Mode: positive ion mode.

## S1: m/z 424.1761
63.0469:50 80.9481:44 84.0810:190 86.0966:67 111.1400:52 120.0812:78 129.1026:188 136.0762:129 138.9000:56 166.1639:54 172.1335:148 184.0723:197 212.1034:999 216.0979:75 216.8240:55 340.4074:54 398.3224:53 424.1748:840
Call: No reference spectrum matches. No formula scored well. By mass alone: 172.1335 C9H18NO2+, 136.0762 C8H10NO+, 129.1026 C6H13N2O+, 120.0812 C8H10N+, 86.0966 C5H12N+, 84.0810 C5H10N+. Observed at 59 s.

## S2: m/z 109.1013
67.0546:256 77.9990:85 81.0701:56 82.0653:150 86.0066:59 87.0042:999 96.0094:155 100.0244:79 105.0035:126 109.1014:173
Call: Ion formula C8H13+; adduct and structure open. This scan alone may not settle the call. Much of the strong signal is not assigned to this ion. Observed at 68 s.

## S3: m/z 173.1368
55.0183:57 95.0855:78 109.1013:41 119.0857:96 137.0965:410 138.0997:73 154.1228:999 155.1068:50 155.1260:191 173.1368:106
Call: [M+H]+ of C9H17NO2, probably gabapentin, NCC1(CC(=O)O)CCCCC1. Likely class: Carboxylic acids and derivatives. What was isolated is the M+1 isotope of that ion. Observed at 61 s.

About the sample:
Species: Homo sapiens
Mass spectrometer: Q Exactive
Preparation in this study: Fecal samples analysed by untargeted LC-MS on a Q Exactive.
Material: feces
Clinical group: inflammatory bowel disease
Data set: IBD Stool Samples Metabolomics
